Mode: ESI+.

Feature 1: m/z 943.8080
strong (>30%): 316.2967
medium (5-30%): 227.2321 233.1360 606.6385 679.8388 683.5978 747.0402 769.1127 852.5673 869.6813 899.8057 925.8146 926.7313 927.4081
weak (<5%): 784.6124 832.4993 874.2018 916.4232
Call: Ion formula probably C63H107O5+. tR 1178 s.
Peaks:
- 683.5978 C45H79O4+

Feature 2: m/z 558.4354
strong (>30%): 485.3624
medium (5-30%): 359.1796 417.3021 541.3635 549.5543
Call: The ion is C31H60NO7+. A better scan would help confirm this. Some main peaks are unassigned, so the spectrum may be mixed. tR 1222 s.

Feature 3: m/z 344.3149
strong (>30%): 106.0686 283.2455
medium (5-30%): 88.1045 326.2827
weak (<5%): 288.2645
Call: The ion is C20H42NO3+. A better scan would help confirm this. Some main peaks are unassigned, so the spectrum may be mixed. tR 1201 s.

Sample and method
Organism or sample type: Homo sapiens
Mass spectrometer: LTQ Orbitrap Velos
Preparation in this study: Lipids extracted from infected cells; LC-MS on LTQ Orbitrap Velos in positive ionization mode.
Time: 48 h post-infection
Strain: 2B4
Dose: MOI 5
Material: cells
Treatment: icSARS-CoV infection
Method: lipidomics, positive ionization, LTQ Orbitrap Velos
Dataset: Lipidomics charactarization of SARS infected 2B4 cells positive ionization
Keywords: proteomics
